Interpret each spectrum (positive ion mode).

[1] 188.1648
**large [20-100%]** 142.159 [C9H20N+ (CH2O2 lost)]
**small [0-20%]** 117.072 118.969 119.980 127.117 129.144 143.163 153.954 163.938 175.075 177.051 182.975 188.167
ID: Ion C10H22NO2+, likely [M+H]+ of C10H21NO2; structure open. Likely class: Carboxylic acids and derivatives. This scan alone may not settle the call. tR 2.8 min.
Possible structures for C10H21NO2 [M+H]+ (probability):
- 0.42 2-Aminodecanoic acid, CCCCCCCCC(N)C(=O)O
- 0.58 other

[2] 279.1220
**large [20-100%]** 132.059 149.060 [C9H9O2+] 166.086 279.123 [C15H19O5+ precursor]
**small [0-20%]** 87.044 [C4H7O2+] 99.076 105.069 [C8H9+] 105.142 124.117 131.047 142.073 169.934 178.117 200.083 243.103 [C15H15O3+ (2 H2O lost)] 246.082 258.168 261.108
ID: Ion formula probably C15H19O5+. tR 2.9 min.

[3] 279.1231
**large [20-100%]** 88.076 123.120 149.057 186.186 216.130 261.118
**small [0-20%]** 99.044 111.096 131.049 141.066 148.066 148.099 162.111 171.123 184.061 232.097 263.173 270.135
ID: Ion formula C15H19O5+; adduct and structure open. This scan alone may not settle the call. tR 2.9 min.

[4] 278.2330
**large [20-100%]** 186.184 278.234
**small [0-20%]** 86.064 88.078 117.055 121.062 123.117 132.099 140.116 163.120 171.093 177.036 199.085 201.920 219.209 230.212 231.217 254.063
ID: Ion formula C14H32NO4+; adduct and structure open. This scan alone may not settle the call. tR 2.9 min.

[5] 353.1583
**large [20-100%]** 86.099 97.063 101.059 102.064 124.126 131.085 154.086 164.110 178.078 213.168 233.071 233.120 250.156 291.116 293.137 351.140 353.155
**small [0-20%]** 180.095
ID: Ion formula C16H26NaO7+; adduct and structure open. This scan alone may not settle the call. tR 2.9 min.

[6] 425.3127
**large [20-100%]** 117.090 [C6H13O2+] 175.132 [C9H19O3+] 365.160
**small [0-20%]** 96.045 97.027 [C5H5O2+] 99.081 [C6H11O+] 121.072 121.102 [C9H13+] 135.101 [C6H15O3+] 163.113 [C11H15O+] 183.113 190.096 259.152 283.150 305.138 378.182 423.173 425.318
ID: [M+H]+ of C21H44O8, probably PPG (7), CC(O)COC(C)COC(C)COC(C)COC(C)COC(C)COC(C)CO. tR 2.9 min.
Possible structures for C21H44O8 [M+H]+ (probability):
- 0.81 PPG (7), CC(O)COC(C)COC(C)COC(C)COC(C)COC(C)COC(C)CO
- 0.19 other

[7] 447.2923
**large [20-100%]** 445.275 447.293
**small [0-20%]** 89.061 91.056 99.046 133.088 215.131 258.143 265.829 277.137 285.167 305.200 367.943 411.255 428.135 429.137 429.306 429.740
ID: Ion formula probably C21H44NaO8+. This ion alone may not settle the call. tR 3.0 min.

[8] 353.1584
**large [20-100%]** 293.133 [C14H22NaO5+ (C2H4O2 lost)] 353.162
**small [0-20%]** 81.071 [C6H9+] 87.060 91.054 [C7H7+] 101.059 [C5H9O2+] 105.071 [C8H9+] 109.101 113.035 117.074 153.071 [C12H9+] 157.069 188.110 211.132 233.105 [C10H17O6+] 295.059 309.128 [C14H22NaO6+ (C2H4O lost)] 351.219
ID: Ion formula probably C16H26NaO7+. This scan alone may not settle the call. tR 3.0 min.

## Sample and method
Organism: Homo sapiens
Mass spectrometer: maXis
Preparation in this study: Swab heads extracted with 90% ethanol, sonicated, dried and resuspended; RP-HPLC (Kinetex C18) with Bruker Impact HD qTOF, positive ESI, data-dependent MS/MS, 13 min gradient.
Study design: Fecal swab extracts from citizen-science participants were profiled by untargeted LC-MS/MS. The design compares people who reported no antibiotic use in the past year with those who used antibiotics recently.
This injection: method: RP C18 LC-MS/MS positive, maXis qTOF; extract: 90% ethanol; material: feces (swab extract)
Dataset: AMG 500 antibiotics 09222016
Keywords: Fecal, American Gut, antibiotic
